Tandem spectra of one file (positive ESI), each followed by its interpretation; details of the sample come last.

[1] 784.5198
above 60% of base peak: [125.096 [C8H13O+]]
25-60%: [477.321 [C28H45O6+],107.086 [C8H11+],149.096 [C10H13O+],185.117 [C10H17O3+]]
5-25%: [153.091 [C9H13O2+],123.081 [C8H11O+],247.169 [C16H23O2+],293.211 [C18H29O3+],93.070 [C7H9+],135.080 [C9H11O+],417.300 [C26H41O4+],275.201 [C18H27O2+],167.107 [C10H15O2+],109.065 [C7H9O+],109.102 [C8H13+],731.472 [C42H67O10+],81.071 [C6H9+]]
Assignment: [M+NH4]+ of C42H70O12; a weak lead is COC1CC(CC2CCC(C)C(C(C)C(=O)O)O2)OC2(OC(C)(C3CCC(C)(C4OC(C5OC(O)(COC(C)=O)C(C)CC5C)CC4C)O3)CC2C)C1C or something close to it. Eluted at 903 s.
Structure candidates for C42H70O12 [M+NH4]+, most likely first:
  COC1CC(CC2CCC(C)C(C(C)C(=O)O)O2)OC2(OC(C)(C3CCC(C)(C4OC(C5OC(O)(COC(C)=O)C(C)CC5C)CC4C)O3)CC2C)C1C, p=0.23
  not listed, p=0.77

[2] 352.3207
above 60% of base peak: [352.321 [C22H42NO2+ (precursor)]]
25-60%: [88.076 [C4H10NO+],70.066 [C4H8N+]]
5-25%: [114.055 [C5H8NO2+],116.071 [C5H10NO2+],95.086 [C7H11+],81.071 [C6H9+]]
below 5%: [83.086 [C6H11+],109.102 [C8H13+],244.175,86.024 [C3H4NO2+],156.102 [C8H14NO2+],97.102 [C7H13+],170.118 [C9H16NO2+],335.296,96.045,71.050,184.133]
Assignment: [M+H]+ of C22H41NO2; a weak lead is 1-[(3S)-3-hydroxypyrrolidin-1-yl]octadec-9-en-1-one, CCCCCCCCC=CCCCCCCCC(=O)N1CCC(O)C1 or something close to it. Likely class: Pyrrolidines. Eluted at 869 s.
Structure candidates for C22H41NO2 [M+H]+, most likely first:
  1-[(3S)-3-hydroxypyrrolidin-1-yl]octadec-9-en-1-one, CCCCCCCCC=CCCCCCCCC(=O)N1CCC(O)C1, p=0.38
  not listed, p=0.62

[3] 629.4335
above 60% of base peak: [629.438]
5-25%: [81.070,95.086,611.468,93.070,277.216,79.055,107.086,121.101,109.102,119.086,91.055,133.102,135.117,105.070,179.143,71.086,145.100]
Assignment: Low-mass fragments fit 135.117 C10H15+, 133.102 C10H13+, 121.101 C9H13+, 119.086 C9H11+, 109.102 C8H13+, 107.086 C8H11+, 105.070 C8H9+, 95.086 C7H11+, 93.070 C7H9+, 91.055 C7H7+. Often a marker: 91.055 (benzyl or tropylium); isomers are possible. Formula: undetermined. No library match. Eluted at 870 s.

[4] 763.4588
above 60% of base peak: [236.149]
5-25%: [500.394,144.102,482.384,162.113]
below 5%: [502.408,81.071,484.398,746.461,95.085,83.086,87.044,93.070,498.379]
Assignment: Low-mass fragments fit 162.113 C7H16NO3+, 144.102 C7H14NO2+. Formula: undetermined. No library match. Eluted at 877 s.

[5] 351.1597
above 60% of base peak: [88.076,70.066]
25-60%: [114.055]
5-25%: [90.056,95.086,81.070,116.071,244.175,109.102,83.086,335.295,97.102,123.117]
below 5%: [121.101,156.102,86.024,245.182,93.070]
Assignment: Low-mass fragments fit 123.117 C9H15+, 116.071 C5H10NO2+, 114.055 C5H8NO2+, 109.102 C8H13+, 97.102 C7H13+, 95.086 C7H11+, 90.056 C3H8NO2+, 88.076 C4H10NO+. Formula: undetermined. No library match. Eluted at 865 s.

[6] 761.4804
above 60% of base peak: [125.097 [C8H13O+],149.096 [C10H13O+],719.470 [C39H68NaO10+]]
25-60%: [107.086 [C8H11+],701.452,109.102 [C8H13+],123.081 [C8H11O+],95.086 [C7H11+],251.126 [C12H20NaO4+]]
5-25%: [745.471,159.117 [C12H15+],109.065 [C7H9O+],599.416 [C33H59O9+],137.097 [C9H13O+],247.170 [C16H23O2+],163.113 [C11H15O+],91.058,83.086 [C6H11+]]
Assignment: [M+Na]+ of C41H70O11; a weak lead is COC1CC(CCC2CCC(C)C(C(C)C(=O)O)O2)OC2(OC(C)(C3CCC(C)(C4OC(C5OC(O)(CO)C(C)CC5C)CC4C)O3)CC2C)C1C or something close to it. Another ion of the same compound would help confirm this. Eluted at 891 s.

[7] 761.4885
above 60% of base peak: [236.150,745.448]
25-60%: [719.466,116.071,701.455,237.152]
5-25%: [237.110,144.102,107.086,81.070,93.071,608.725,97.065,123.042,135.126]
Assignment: Low-mass fragments fit 144.102 C7H14NO2+, 116.071 C5H10NO2+, 107.086 C8H11+, 97.065 C6H9O+, 81.070 C6H9+. Formula: undetermined. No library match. Eluted at 871 s.

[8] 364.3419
above 60% of base peak: [89.060,151.097 [C6H15O4+]]
25-60%: [170.045,248.128,133.086]
5-25%: [347.316 [C20H43O4+],71.086 [C5H11+],85.102 [C6H13+],222.076,230.118,152.034,123.005,204.066,328.154,180.065,250.069,107.071 [C4H11O3+],81.071 [C6H9+]]
Assignment: [M+NH4]+ of C20H42O4; a weak lead is 2-[2-(2-tetradecoxyethoxy)ethoxy]ethanol, CCCCCCCCCCCCCCOCCOCCOCCO or something close to it. Eluted at 865 s.
Structure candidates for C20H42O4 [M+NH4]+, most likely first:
  2-[2-(2-tetradecoxyethoxy)ethoxy]ethanol, CCCCCCCCCCCCCCOCCOCCOCCO, p=0.32
  not listed, p=0.68

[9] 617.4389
above 60% of base peak: [617.438 [C35H62NaO7+ (precursor)]]
5-25%: [599.428 [C35H60NaO6+],417.225 [C22H34NaO6+],581.418]
below 5%: [399.215,266.172,374.303,387.214 [C21H32NaO5+],311.233,339.311,312.236,95.086,81.070]
Assignment: Ion formula probably C35H62NaO7+. Eluted at 871 s.
Structure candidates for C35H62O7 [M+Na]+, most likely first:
  CCCCCCCCCCC(O)C1CCC(C2CCC(C(O)CCCCCCCCC3CC(CC(C)=O)C(=O)O3)O2)O1, p=0.14
  Squamone, CCCCCCCCCCCCC(O)C1CCC(C(O)CCCCCC(=O)CCCCC2CC(CC(C)=O)C(=O)O2)O1, p=0.13
  isoannonacinone, CCCCCCCCCCCCC(O)C1CCC(C(O)CCCCC(=O)CCCCCC2CC(CC(C)=O)C(=O)O2)O1, p=0.10
  Molvizarin, CCCCCCCCCCC(O)C1CCC(C2CCC(C(O)CCCCCCCCC(O)CC3=CC(C)OC3=O)O2)O1, p=0.09
  Squamolinone, CCCCCCCCC(O)C1CCC(C2CCC(C(O)CCCCCCCCCCC3CC(CC(C)=O)C(=O)O3)O2)O1, p=0.06
  not listed, p=0.48

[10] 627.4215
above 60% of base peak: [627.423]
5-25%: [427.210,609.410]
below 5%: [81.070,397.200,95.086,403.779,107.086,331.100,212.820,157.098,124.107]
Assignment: Low-mass fragments fit 157.098 C7H13N2O2+, 107.086 C8H11+, 81.070 C6H9+. Formula: undetermined. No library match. Eluted at 882 s.

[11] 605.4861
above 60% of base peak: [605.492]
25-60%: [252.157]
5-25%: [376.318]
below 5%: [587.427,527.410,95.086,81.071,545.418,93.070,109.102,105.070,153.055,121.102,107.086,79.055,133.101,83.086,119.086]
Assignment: Low-mass fragments fit 95.086 C7H11+, 93.070 C7H9+. Formula: undetermined. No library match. Eluted at 890 s.

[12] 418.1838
above 60% of base peak: [270.110 [C14H17NNaO3+]]
25-60%: [341.269]
5-25%: [192.027 [C7H7NNaO4+],159.065 [C7H11O4+],95.086 [C7H11+]]
below 5%: [81.071 [C6H9+],139.037,418.183 [C20H29NNaO7+ (precursor)],377.302,368.147,71.086,109.102,116.071,161.071,123.117]
Assignment: Ion C20H29NNaO7+, likely [M+Na]+ of C20H29NO7; structure open. Eluted at 870 s.

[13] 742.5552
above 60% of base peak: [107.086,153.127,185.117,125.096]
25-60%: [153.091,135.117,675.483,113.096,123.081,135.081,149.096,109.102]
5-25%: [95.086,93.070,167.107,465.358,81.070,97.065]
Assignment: Low-mass fragments fit 167.107 C10H15O2+, 153.127 C10H17O+, 153.091 C9H13O2+, 149.096 C10H13O+, 135.117 C10H15+, 135.081 C9H11O+, 125.096 C8H13O+, 123.081 C8H11O+, 113.096 C7H13O+, 109.102 C8H13+, 107.086 C8H11+, 97.065 C6H9O+, 95.086 C7H11+, 93.070 C7H9+. Formula: undetermined. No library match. Eluted at 891 s.

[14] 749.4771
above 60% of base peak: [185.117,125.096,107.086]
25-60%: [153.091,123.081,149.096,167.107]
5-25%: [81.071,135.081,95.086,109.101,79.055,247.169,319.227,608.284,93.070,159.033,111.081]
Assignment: Low-mass fragments fit 167.107 C10H15O2+, 153.091 C9H13O2+, 149.096 C10H13O+, 135.081 C9H11O+, 125.096 C8H13O+, 123.081 C8H11O+, 111.081 C7H11O+, 109.101 C8H13+, 107.086 C8H11+, 95.086 C7H11+, 93.070 C7H9+. Ranked ion formulas (unconfirmed): C49H65O6+ (score 0.49, explains 80%). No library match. Eluted at 908 s.

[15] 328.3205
above 60% of base peak: [328.321 [C20H42NO2+ (precursor)],311.294 [C20H39O2+]]
5-25%: [71.086 [C5H11+],310.310 [C20H40NO+],95.086 [C7H11+],85.102 [C6H13+],81.070 [C6H9+],109.102 [C8H13+],97.102 [C7H13+],83.086 [C6H11+]]
below 5%: [123.117 [C9H15+],267.269,111.117]
Assignment: Likely NAE 18:0, CCCCCCCCCCCCCCCCCC(=O)NCCO or a close isomer (C20H41NO2, [M+H]+). Eluted at 909 s.
Structure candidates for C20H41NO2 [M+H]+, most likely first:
  NAE 18:0, CCCCCCCCCCCCCCCCCC(=O)NCCO, p=0.81
  not listed, p=0.19

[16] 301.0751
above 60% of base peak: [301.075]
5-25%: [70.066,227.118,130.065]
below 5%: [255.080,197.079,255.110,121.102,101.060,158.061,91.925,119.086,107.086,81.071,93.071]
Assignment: Low-mass fragments fit 130.065 C9H8N+, 119.086 C9H11+, 107.086 C8H11+, 101.060 C5H9O2+. Often a marker: 130.065 (indole methylene); isomers are possible. Formula: undetermined. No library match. Eluted at 877 s.

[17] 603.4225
above 60% of base peak: [603.422 [C34H60NaO7+ (precursor)]]
5-25%: [403.209 [C21H32NaO6+],585.413 [C34H58NaO6+]]
below 5%: [335.219 [C18H32NaO4+],373.199 [C20H30NaO5+],567.401,123.042,374.305]
Assignment: Ion formula probably C34H60NaO7+. Eluted at 899 s.

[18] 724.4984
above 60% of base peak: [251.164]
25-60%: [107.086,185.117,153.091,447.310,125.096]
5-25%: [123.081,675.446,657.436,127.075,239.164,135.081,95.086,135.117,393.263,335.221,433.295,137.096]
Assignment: Ranked ion formulas (unconfirmed): C40H70NO10+ (score 0.77, explains 100%). If C40H70NO10+: fragment formulas: 675.446 C39H63O9+, 657.436 C39H61O8+, 447.310 C27H43O5+, 433.295 C26H41O5+, 393.263 C23H37O5+, 335.221 C20H31O4+, 251.164 C15H23O3+, 239.164 C14H23O3+, 185.117 C10H17O3+, 153.091 C9H13O2+, 137.096 C9H13O+, 135.117 C10H15+, 135.081 C9H11O+, 127.075 C7H11O2+, 125.096 C8H13O+, 123.081 C8H11O+, 107.086 C8H11+, 95.086 C7H11+. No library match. Eluted at 866 s.

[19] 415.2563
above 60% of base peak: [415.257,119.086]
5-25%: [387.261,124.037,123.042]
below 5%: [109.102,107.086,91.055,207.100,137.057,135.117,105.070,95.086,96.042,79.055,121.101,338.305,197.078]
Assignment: Losses from the precursor: CO to 387.261. Low-mass fragments fit 119.086 C9H11+. Formula: undetermined. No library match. Eluted at 893 s.

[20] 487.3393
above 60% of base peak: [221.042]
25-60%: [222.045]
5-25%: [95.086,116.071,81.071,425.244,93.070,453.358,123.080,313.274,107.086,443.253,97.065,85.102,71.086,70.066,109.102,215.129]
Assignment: Low-mass fragments fit 123.080 C8H11O+, 116.071 C5H10NO2+, 109.102 C8H13+, 107.086 C8H11+, 97.065 C6H9O+, 93.070 C7H9+, 85.102 C6H13+, 71.086 C5H11+. Formula: undetermined. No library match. Eluted at 875 s.

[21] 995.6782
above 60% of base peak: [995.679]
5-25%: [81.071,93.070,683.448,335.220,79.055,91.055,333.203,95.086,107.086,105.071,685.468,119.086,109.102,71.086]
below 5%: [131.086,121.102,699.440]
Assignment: Low-mass fragments fit 131.086 C10H11+, 121.102 C9H13+, 107.086 C8H11+, 95.086 C7H11+, 93.070 C7H9+, 91.055 C7H7+. Often a marker: 91.055 (benzyl or tropylium); isomers are possible. Formula: undetermined. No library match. Eluted at 896 s.

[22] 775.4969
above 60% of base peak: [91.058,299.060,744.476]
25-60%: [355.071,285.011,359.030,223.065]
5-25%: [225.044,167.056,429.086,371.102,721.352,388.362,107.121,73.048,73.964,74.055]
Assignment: Likely siloxane background ion. Eluted at 909 s.

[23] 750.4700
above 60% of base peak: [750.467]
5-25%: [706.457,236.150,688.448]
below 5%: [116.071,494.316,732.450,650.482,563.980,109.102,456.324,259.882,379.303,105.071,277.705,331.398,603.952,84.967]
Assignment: Low-mass fragments fit 116.071 C5H10NO2+, 109.102 C8H13+. Formula: undetermined. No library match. Eluted at 881 s.

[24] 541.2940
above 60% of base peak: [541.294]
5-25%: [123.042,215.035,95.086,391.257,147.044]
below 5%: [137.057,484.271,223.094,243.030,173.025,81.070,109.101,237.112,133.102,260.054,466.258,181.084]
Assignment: Low-mass fragments fit 133.102 C10H13+, 109.101 C8H13+, 95.086 C7H11+, 81.070 C6H9+. Formula: undetermined. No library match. Eluted at 900 s.

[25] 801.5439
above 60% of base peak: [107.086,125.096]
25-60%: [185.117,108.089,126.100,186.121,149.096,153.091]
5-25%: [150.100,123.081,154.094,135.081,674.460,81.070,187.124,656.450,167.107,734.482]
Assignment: Low-mass fragments fit 167.107 C10H15O2+, 153.091 C9H13O2+, 149.096 C10H13O+, 135.081 C9H11O+, 125.096 C8H13O+, 123.081 C8H11O+, 107.086 C8H11+. Formula: undetermined. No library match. Eluted at 910 s.

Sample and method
Sample origin: Streptomyces clavuligerus
Study design: Streptomyces clavuligerus wild type and strains overexpressing frr, rpsL or rpsL variants (K88E, L90K, R94G) were grown on solid media and extracted with methanol or ethyl acetate. Untargeted LC-MS/MS and molecular networking were used to find specialized metabolites, including ones from silent gene clusters.
Strain: ATCC 27064
Genotype: wild type
Dataset: Streptomyces clavuligerus Lab
